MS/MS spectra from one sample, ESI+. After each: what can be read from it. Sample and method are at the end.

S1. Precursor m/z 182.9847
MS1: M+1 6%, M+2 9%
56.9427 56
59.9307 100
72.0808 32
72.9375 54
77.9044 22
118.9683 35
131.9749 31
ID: Likely inorganic or metal-containing ion. Confidence 0.80. Retention time: 10.3 min. Collision energy 53.

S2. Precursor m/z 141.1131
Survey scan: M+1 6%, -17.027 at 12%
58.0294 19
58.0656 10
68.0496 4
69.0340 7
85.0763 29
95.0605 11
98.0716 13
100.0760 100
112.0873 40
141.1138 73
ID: The ion is C6H13N4+. Retention time: 10.3 min. Collision energy 53.

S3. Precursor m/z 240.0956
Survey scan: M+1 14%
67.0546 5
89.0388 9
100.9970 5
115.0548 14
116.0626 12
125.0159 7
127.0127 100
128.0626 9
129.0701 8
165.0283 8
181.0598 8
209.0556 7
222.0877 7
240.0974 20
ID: The ion is C13H17ClNO+. What was isolated is the M+2 isotope of that ion. Retention time: 10.3 min. Collision energy 53.

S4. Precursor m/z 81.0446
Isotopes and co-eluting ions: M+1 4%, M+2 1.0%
53.9979 13
54.0344 100 C3H4N+
59.7482 3
68.4706 4
68.6680 3
71.3484 3
81.0450 45 C4H5N2+ (precursor)
ID: Ion C4H5N2+, likely [M+H]+ of C4H4N2; structure open. Confidence 0.88. Retention time: 10.4 min. Collision energy 53.
Possible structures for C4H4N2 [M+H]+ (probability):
- Pyrimidine, c1cncnc1 29%
- Pyridazine, c1ccnnc1 7%
- Pyrazine, c1cnccn1 7%
- other 57%

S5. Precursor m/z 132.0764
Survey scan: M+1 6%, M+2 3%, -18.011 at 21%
55.0183 7 C3H3O+
55.0296 16 C2H3N2+
58.0657 11 C3H8N+
60.0561 28
68.0496 3
69.0701 7
72.0559 100
73.0287 11 C3H5O2+
86.0602 32
86.0967 59
90.0553 44 C3H8NO2+
114.0666 22 C4H8N3O+
115.0505 13 C4H7N2O2+
132.0772 75 C4H10N3O2+ (precursor)
ID: Likely 3-Guanidinopropionic acid, NC(N)=NCCC(=O)O (C4H9N3O2, [M+H]+). Confidence 0.72. Retention time: 10.4 min. Collision energy 53.
Possible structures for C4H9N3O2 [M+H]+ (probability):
- 3-Guanidinopropionic acid, NC(N)=NCCC(=O)O 72%
- 3-(hydrazinylmethylideneamino)propanoic acid, NN=CNCCC(=O)O 5%
- other 23%

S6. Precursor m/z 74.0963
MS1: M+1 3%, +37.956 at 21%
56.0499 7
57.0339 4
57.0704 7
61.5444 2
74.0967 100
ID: The ion is C4H12N+. Retention time: 10.4 min. Collision energy 53.

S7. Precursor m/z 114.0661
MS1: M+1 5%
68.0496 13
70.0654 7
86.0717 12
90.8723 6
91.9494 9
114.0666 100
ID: The ion is C4H8N3O+. Retention time: 10.4 min. Collision energy 53.

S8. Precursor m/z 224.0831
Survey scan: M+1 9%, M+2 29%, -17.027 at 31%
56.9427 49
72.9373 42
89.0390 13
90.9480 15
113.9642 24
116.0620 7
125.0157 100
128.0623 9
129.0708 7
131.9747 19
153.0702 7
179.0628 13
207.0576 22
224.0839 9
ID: The ion is C12H15ClNO+. Much of the strong signal is not assigned to this ion. Retention time: 10.4 min. Collision energy 53.

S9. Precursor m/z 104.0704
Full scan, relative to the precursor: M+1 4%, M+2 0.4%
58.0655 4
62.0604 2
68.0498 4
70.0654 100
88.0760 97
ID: The ion is C4H10NO2+. Retention time: 10.4 min. Collision energy 53.

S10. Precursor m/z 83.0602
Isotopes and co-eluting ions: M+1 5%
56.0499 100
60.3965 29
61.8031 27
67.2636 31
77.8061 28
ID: The ion is C4H7N2+. A better scan would help confirm this. Much of the strong signal is not assigned to this ion. Retention time: 10.4 min. Collision energy 53.

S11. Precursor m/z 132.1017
55.0184 6 C3H3O+
55.0296 13
58.0656 14 C3H8N+
60.0561 29
68.0497 7 C4H6N+
69.0703 8 C5H9+
72.0447 17 C3H6NO+
72.0559 100
73.0287 12 C3H5O2+
86.0603 40 C4H8NO+
86.0967 91 C5H12N+
90.0552 43 C3H8NO2+
114.0666 24
115.0506 16
ID: Ion C6H14NO2+, likely [M+H]+ of C6H13NO2; structure open. Confidence 0.84. The spectrum may be mixed. Retention time: 10.4 min. Collision energy 53.

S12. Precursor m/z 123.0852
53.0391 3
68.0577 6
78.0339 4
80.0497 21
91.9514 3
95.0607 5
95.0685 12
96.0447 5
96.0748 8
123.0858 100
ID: Precursor loses HCN to 96.0748. The spectrum may be mixed. Retention time: 10.4 min. Collision energy 53.

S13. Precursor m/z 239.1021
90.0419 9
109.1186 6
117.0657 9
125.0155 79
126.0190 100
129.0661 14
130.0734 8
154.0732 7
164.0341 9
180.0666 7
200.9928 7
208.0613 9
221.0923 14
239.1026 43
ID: The ion is C13H17ClNO+. What was isolated is the M+1 isotope of that ion. Retention time: 10.4 min. Collision energy 53.

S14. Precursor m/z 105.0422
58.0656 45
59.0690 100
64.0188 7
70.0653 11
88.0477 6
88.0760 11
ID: The ion is C4H6N2Na+. Another ion of the same compound would help confirm this. Much of the strong signal is not assigned to this ion. The spectrum may be mixed. Retention time: 10.5 min. Collision energy 53.

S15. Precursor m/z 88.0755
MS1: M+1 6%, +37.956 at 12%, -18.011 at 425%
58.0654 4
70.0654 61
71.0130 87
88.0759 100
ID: Ion C4H10NO+, likely [M+H]+ of C4H9NO; structure open. Retention time: 10.5 min. Collision energy 53.

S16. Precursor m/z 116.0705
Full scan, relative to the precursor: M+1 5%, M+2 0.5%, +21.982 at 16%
70.0654 100 C4H8N+ pyrrolinium (proline/pyrrolidine immonium)
116.0709 15 C5H10NO2+ (precursor)
ID: Likely Proline, O=C(O)C1CCCN1 (C5H9NO2, [M+H]+). A better scan would help confirm this. Confidence 0.75. Retention time: 10.5 min. Collision energy 53.
Possible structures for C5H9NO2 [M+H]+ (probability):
- Proline, O=C(O)C1CCCN1 75%
- 2-(prop-1-enylamino)acetic acid, CC=CNCC(=O)O 3%
- other 22%

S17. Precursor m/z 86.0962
56.0501 41 C3H6N+
57.0578 13
58.0656 15 C3H8N+
69.0338 100
69.0703 17 C5H9+
71.0731 79
86.0967 87 C5H12N+ (precursor)
ID: Ion formula probably C5H12N+. Possibly formed in the source. Confidence 0.67. The spectrum may be mixed. Retention time: 10.5 min. Collision energy 53.

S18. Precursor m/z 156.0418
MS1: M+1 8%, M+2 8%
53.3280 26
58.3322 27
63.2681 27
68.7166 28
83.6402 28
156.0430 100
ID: The ion is C5H11KNO2+. A better scan would help confirm this. Much of the strong signal is not assigned to this ion. Retention time: 10.5 min. Collision energy 53.

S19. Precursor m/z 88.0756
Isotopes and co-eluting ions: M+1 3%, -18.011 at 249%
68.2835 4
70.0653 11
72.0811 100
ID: Ion C4H10NO+, likely [M+H]+ of C4H9NO; structure open. Retention time: 10.5 min. Collision energy 53.

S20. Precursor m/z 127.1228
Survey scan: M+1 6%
55.0548 4
58.0655 17 C3H8N+
81.0451 7
84.0810 100 C5H10N+
86.0604 7
91.9525 4
127.1233 11 C7H15N2+ (precursor)
ID: Ion C7H15N2+, likely [M+H]+ of C7H14N2; structure open. Confidence 0.72. Retention time: 10.5 min. Collision energy 53.

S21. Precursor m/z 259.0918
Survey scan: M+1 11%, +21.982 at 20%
54.0343 4
57.0339 2
71.0129 3
81.0450 100 C4H5N2+
99.0557 4
127.0506 38 C5H7N2O2+
ID: Tentatively Imidazoleacetic acid riboside, O=C(O)Cc1cn(C2OC(CO)C(O)C2O)cn1 or a related isomer (C10H14N2O6, [M+H]+). Confidence 0.51. Retention time: 10.6 min. Collision energy 53.
Possible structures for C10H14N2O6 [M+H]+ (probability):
- Imidazoleacetic acid riboside, O=C(O)Cc1cn(C2OC(CO)C(O)C2O)cn1 41%
- other 59%

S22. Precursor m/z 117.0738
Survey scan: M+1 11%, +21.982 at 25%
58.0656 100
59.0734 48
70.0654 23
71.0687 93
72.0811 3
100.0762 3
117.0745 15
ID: Likely Proline, O=C(O)C1CCCN1 (C5H9NO2, [M+H]+). What was isolated is the M+1 isotope of that ion. Confidence 0.75. Retention time: 10.6 min. Collision energy 53.

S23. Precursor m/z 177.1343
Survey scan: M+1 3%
58.0655 32 C3H8N+
59.0734 38
74.0482 32
88.9423 35
118.0867 100 C5H12NO2+
ID: Ion formula probably C6H17N4O2+. Confidence 0.58. Retention time: 10.6 min. Collision energy 53.
Possible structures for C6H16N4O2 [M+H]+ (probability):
- PAPA NONOate, CCCN(CCCN)[N+]([O-])=NO 35%
- other 65%

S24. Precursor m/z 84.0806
50.6477 9
56.0500 35 C3H6N+
84.0811 100 C5H10N+ (precursor)
ID: The ion is C5H10N+. A better scan would help confirm this. Confidence 0.98. The spectrum may be mixed. Retention time: 10.6 min. Collision energy 53.
Possible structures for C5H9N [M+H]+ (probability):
- 1,2,3,6-Tetrahydropyridine, C1=CCNCC1 24%
- 2-methyl-3-methylideneazetidine, C=C1CNC1C 5%
- 2-Methylbutyronitrile, CCC(C)C#N 5%
- other 66%

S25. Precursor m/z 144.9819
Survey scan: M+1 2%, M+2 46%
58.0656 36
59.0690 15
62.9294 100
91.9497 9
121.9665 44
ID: Likely inorganic or metal-containing ion. Confidence 0.65. Retention time: 10.6 min. Collision energy 53.

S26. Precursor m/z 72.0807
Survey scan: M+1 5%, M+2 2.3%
53.0391 3
55.0547 86 C4H7+
56.0499 9 C3H6N+
56.2375 3
57.0578 40
57.8037 3
63.9160 3
72.0811 100 C4H10N+ (precursor)
ID: Ion C4H10N+, likely [M+H]+ of C4H9N; structure open. Confidence 0.91. Retention time: 10.6 min. Collision energy 53.
Possible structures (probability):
- Pyrrolidine, C1CCNC1 as [M+H]+ 24%
- 1-amino-2-methylpropan-2-ol, CC(C)(O)CN as [M+H-H2O]+ 5%
- other 71%

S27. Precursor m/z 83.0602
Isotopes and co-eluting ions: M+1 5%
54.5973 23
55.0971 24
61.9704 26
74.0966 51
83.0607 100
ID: The ion is C4H7N2+. A better scan would help confirm this. Much of the strong signal is not assigned to this ion. Retention time: 10.7 min. Collision energy 53.

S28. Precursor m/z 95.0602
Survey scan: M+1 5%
54.0344 100 C3H4N+
55.0420 3
ID: The ion is C5H7N2+. Confidence 1.00. Retention time: 10.7 min. Collision energy 53.

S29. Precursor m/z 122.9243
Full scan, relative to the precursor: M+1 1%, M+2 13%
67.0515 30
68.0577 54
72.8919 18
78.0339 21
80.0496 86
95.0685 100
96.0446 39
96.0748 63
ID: No confident match or formula. Retention time: 10.7 min. Collision energy 53.

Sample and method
Source: Rattus norvegicus
Mass spectrometer: Thermo Q Exactive Orbitrap
Material: serum
Treatment: vehicle (saline)
Health: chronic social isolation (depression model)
Time: 3 weeks treatment
This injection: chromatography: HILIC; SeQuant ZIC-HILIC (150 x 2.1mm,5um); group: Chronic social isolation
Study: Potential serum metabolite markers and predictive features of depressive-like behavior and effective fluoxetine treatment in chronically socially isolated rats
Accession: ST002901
